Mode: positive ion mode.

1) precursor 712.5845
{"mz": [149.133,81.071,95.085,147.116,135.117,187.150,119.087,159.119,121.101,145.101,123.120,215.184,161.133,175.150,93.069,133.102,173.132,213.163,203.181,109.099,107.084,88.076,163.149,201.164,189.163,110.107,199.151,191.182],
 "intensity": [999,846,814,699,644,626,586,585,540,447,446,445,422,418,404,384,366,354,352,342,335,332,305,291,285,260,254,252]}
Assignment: Tentative composition C45H78NO5+. This scan alone may not settle the call. tR 16.3 min.

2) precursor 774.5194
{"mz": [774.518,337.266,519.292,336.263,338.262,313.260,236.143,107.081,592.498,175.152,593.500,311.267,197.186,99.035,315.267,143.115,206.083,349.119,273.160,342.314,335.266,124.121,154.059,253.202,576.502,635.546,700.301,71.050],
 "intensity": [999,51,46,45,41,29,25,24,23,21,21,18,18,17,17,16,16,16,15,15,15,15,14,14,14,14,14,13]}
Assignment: Low-mass fragments fit 107.081 C3H11N2O2+. tR 16.1 min.

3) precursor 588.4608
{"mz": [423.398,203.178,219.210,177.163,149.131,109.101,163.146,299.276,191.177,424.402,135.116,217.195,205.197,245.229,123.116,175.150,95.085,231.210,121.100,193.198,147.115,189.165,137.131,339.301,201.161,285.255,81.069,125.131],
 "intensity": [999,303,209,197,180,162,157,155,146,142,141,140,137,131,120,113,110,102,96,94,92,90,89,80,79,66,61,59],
 "ann": ["C31H51+","C15H23+","C16H27+","C13H21+","","C8H13+","","","","","","C16H25+","","","","","C7H11+","C17H27+","","","","","","","","","C6H9+","C9H17+"]}
Assignment: Tentative composition C36H62NO5+. tR 16.1 min.

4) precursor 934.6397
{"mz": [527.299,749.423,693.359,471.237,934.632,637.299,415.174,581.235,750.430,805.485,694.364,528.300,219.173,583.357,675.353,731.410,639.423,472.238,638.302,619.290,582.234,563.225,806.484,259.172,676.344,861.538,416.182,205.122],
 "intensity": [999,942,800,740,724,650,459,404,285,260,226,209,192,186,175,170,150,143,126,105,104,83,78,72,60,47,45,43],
 "ann": ["C31H43O7+","C44H61O10+","C40H53O10+","C27H35O7+","C56H88NO10+ precursor","C36H45O10+","C23H27O7+","C32H37O10+","C44H62O10+•","C48H69O10+","","","C15H23O+","","","","C39H59O7+","","","","","","C47H68NO10+","","","","","C13H17O2+"]}
Assignment: Tentatively CC(C)(C)c1cc(CCC(=O)OCC(CO)(COC(=O)CCc2cc(C(C)(C)C)c(O)c(C(C)(C)C)c2)COC(=O)CCc2cc(C(C)(C)C)c(O)c(C(C)(C)C)c2)cc(C(C)(C)C)c1O (C56H84O10, [M+NH4]+). tR 16.0 min.

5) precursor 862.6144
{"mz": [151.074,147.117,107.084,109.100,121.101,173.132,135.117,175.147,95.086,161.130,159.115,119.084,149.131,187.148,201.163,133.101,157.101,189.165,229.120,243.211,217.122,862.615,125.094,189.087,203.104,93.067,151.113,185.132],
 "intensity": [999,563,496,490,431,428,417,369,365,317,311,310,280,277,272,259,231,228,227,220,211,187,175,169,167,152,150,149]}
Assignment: Low-mass fragments fit 157.101 C12H13+, 109.100 C8H13+. tR 16.0 min.

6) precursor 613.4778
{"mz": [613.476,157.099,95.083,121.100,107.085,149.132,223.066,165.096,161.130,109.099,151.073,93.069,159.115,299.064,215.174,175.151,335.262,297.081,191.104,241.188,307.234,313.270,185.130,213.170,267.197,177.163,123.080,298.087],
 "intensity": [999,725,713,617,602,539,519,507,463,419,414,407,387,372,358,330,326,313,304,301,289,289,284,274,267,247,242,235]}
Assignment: Low-mass fragments fit 123.080 C8H11O+, 107.085 C8H11+, 93.069 C7H9+. tR 16.1 min.

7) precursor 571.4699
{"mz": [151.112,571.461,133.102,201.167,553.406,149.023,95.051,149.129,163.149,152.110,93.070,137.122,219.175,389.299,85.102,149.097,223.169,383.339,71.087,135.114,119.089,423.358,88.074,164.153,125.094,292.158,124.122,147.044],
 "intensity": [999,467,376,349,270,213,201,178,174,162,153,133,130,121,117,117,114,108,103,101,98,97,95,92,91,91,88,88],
 "ann": ["C10H15O+","","","","","C8H5O3+","","","","","C7H9+","","C15H23O+","","C6H13+","","C14H23O2+","","","","","","","","","","","C9H7O2+"]}
Assignment: Tentative composition C37H63O4+. This ion alone may not settle the call. tR 16.2 min.

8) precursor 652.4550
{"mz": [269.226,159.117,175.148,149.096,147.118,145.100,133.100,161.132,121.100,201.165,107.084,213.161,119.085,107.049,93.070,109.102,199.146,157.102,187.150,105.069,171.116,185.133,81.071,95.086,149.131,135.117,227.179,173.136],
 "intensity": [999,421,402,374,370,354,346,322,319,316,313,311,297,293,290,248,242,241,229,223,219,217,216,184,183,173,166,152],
 "ann": ["C20H29+","C12H15+","","C10H13O+","","C11H13+","","","","","C8H11+","","C9H11+","C7H7O+","C7H9+","","","","","C8H9+","C13H15+","","","C7H11+","","","C17H23+",""]}
Assignment: Ion C40H62NO6+, likely [M+NH4]+ of C40H58O6; structure open. tR 16.0 min.

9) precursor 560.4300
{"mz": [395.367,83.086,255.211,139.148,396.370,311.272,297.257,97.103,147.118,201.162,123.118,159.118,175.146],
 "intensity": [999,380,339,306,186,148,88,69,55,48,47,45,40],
 "ann": ["C29H47+","","C19H27+","C10H19+","","C23H35+","C22H33+","","","","","",""]}
Assignment: Tentative composition C34H58NO5+. tR 16.2 min.

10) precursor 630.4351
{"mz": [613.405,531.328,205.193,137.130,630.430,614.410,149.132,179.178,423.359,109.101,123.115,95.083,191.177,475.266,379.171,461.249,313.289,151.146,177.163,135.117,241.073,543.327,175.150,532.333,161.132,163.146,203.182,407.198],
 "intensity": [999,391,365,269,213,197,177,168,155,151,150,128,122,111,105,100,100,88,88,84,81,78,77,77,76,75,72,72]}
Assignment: Low-mass fragments fit 109.101 C8H13+. tR 15.9 min.

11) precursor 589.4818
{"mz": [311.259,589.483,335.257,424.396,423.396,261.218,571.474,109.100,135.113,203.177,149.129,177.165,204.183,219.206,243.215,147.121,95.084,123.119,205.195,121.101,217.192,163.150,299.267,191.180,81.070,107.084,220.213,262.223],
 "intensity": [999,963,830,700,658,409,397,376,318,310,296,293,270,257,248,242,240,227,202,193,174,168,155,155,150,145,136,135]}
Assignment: Composition C37H65O5+; not identified further. tR 16.1 min.

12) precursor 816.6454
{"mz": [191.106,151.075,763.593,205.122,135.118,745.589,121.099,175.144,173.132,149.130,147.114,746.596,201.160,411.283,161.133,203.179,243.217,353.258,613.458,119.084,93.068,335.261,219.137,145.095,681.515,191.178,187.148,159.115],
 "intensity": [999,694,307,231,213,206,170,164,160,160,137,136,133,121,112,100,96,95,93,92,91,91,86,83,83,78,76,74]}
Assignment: No confident match or formula. tR 16.0 min.

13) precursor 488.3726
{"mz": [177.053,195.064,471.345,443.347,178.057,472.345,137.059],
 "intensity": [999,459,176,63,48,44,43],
 "ann": ["C10H9O3+","C10H11O4+","C30H47O4+ loss of NH3","","","","C8H9O2+"]}
Assignment: Ion C30H50NO4+, likely [M+NH4]+ of C30H46O4; structure open. tR 15.9 min.

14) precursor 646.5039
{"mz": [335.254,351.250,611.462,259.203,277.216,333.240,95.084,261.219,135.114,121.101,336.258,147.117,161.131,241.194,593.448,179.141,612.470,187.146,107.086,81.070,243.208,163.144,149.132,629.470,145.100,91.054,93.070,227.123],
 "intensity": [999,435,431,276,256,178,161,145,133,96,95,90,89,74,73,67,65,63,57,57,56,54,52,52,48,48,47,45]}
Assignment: Low-mass fragments fit 163.144 C7H19N2O2+, 81.070 C6H9+. tR 15.9 min.

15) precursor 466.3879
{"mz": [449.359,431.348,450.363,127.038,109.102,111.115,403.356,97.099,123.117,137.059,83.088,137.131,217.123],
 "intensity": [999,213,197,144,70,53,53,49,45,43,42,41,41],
 "ann": ["C28H49O4+ loss of NH3","","","C6H7O3+","C8H13+","","C27H47O2+ loss of CH5NO2","","","C8H9O2+","","","C14H17O2+"]}
Assignment: Tentative composition C28H52NO4+. This ion alone may not settle the call. tR 16.0 min.

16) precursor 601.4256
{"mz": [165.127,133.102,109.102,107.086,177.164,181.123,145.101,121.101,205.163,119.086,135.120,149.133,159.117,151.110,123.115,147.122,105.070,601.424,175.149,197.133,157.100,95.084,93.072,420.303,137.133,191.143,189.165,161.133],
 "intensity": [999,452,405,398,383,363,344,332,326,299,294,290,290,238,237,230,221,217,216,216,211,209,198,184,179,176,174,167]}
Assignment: Low-mass fragments fit 165.127 C11H17O+, 145.101 C11H13+, 137.133 C10H17+, 105.070 C8H9+. tR 16.2 min.

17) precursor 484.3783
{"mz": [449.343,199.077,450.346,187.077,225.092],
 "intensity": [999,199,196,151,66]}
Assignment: Tentative composition C31H50NO3+. This scan alone may not settle the call. tR 16.3 min.

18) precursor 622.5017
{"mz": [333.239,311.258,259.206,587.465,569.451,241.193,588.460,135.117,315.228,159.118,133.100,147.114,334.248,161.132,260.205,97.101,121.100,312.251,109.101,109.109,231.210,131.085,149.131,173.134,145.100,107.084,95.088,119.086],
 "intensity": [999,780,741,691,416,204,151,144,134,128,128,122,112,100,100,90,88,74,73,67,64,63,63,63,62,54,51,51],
 "ann": ["","C19H35O3+","C18H27O+","C37H63O5+ loss of H2O + NH3","","","C36H62NO5+ loss of CH6O","","","","","","C21H34O3+•","","","C7H13+","","","C8H13+","","C17H27+","C10H11+","","","C11H13+","","",""]}
Assignment: Composition C37H68NO6+; not identified further. Class: Glycerolipids. tR 16.0 min.

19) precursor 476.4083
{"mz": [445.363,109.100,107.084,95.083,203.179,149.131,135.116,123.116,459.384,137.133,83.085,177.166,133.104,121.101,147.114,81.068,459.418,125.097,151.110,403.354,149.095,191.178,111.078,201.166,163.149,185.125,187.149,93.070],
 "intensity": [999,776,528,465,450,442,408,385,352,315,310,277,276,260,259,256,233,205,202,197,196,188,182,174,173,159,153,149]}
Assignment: Tentative composition C30H54NO3+. This ion alone may not settle the call. tR 16.0 min.

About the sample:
Source given for the study: eudicotyledons
Mass spectrometer: Maxis II q-TOF
Preparation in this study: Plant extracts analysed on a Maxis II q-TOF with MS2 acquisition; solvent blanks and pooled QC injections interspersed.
Title: Various plant parts
Tags: Euphorbia, LC-MS
Accession: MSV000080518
